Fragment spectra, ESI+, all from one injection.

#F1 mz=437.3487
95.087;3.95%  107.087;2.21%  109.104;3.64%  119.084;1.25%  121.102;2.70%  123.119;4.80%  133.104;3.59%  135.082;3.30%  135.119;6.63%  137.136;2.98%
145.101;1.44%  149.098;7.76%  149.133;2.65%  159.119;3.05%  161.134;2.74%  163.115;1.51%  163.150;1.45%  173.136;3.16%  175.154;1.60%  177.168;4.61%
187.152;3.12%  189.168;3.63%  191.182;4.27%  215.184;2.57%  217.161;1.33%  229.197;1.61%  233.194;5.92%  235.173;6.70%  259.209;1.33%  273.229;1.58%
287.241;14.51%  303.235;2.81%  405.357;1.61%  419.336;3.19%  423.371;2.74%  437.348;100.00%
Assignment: Small ions: 149.133 C11H17+, 145.101 C11H13+. Formula: undetermined. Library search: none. RT = 537 s

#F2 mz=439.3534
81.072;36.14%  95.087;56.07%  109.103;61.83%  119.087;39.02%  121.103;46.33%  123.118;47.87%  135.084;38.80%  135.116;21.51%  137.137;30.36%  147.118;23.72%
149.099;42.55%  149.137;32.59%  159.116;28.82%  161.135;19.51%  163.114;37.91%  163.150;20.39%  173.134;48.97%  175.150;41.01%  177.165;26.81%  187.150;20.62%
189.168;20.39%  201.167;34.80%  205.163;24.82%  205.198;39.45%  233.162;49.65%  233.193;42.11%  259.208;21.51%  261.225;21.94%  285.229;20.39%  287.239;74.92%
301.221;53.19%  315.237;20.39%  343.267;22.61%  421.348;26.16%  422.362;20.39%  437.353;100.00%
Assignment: Small ions: 159.116 C12H15+, 147.118 C11H15+, 135.116 C10H15+. Formula: undetermined. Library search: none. RT = 546 s

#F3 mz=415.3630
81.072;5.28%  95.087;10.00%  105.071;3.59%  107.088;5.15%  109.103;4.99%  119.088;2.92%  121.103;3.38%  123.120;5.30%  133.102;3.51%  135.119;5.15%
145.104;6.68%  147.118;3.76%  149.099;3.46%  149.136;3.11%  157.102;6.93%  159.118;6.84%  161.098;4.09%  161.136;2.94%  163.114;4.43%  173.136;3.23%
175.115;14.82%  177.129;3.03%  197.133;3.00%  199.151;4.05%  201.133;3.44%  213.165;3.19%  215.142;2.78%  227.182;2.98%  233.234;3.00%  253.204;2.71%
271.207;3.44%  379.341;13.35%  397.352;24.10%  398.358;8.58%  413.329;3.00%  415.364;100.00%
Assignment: Mass differences fit H2O to 397.352, 2 H2O to 379.341. Small ions: 157.102 C12H13+, 147.118 C11H15+, 133.102 C10H13+. Formula: undetermined. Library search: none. RT = 551 s

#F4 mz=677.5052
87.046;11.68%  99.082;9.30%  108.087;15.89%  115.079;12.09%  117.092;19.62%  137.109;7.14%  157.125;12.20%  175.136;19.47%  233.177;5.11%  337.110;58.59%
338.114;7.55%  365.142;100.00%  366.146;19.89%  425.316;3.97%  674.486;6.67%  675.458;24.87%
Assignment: Best ion formula, uncertain: C37H70N2NaO7+. A better scan would help confirm this. RT = 542 s

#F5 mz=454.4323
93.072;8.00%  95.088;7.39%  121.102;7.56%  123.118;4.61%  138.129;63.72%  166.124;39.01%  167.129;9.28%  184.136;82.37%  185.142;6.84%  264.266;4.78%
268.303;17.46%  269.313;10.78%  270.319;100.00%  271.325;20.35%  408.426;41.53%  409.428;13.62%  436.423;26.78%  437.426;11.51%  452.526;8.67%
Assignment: Mass differences fit H2O to 436.423, CH2O2 to 408.426. Small ions: 121.102 C9H13+. Formula: undetermined. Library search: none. RT = 553 s

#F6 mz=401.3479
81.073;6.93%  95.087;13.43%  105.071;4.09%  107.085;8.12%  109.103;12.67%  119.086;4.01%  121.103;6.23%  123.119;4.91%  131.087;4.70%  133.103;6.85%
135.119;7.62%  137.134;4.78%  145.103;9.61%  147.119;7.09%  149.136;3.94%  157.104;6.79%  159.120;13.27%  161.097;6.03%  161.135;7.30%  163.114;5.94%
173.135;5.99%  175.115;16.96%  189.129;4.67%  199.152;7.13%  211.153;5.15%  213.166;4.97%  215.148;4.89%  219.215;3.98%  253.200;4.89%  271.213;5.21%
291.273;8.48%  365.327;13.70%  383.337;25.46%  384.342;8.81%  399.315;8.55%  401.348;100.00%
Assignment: Mass differences fit H2O to 383.337, 2 H2O to 365.327. Small ions: 119.086 C9H11+, 107.085 C8H11+, 105.071 C8H9+. Formula: undetermined. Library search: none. RT = 538 s

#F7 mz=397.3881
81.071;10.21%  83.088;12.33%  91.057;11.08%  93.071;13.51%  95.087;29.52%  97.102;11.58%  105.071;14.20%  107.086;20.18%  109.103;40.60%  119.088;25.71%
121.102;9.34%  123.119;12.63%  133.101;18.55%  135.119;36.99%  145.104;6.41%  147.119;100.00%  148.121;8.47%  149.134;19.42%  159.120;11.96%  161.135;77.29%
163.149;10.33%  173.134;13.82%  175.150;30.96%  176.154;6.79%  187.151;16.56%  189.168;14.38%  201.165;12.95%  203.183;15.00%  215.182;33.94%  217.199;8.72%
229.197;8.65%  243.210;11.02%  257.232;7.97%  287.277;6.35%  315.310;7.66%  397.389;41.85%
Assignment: Small ions: 133.101 C10H13+, 107.086 C8H11+, 105.071 C8H9+, 97.102 C7H13+. Formula: undetermined. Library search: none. RT = 550 s

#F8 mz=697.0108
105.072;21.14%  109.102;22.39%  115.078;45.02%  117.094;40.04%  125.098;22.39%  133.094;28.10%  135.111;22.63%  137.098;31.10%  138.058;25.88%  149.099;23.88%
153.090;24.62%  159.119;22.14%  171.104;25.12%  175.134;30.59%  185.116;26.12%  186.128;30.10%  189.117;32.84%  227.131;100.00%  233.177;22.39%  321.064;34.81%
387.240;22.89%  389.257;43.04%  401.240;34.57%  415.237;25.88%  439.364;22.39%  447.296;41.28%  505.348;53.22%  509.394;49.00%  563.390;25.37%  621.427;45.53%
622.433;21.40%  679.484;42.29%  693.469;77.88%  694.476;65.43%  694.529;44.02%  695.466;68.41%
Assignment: Small ions: 109.102 C8H13+. Formula: undetermined. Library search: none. RT = 547 s

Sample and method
Source: Homo sapiens
Instrument: maXis
Study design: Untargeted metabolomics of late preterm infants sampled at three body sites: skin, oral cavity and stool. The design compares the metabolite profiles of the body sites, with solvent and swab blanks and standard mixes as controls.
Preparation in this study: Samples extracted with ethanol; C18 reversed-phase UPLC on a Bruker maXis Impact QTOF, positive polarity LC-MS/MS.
Clinical group: healthy late preterm infant
Material: feces
Method: C18 RP-UPLC maXis Impact positive mode
Repository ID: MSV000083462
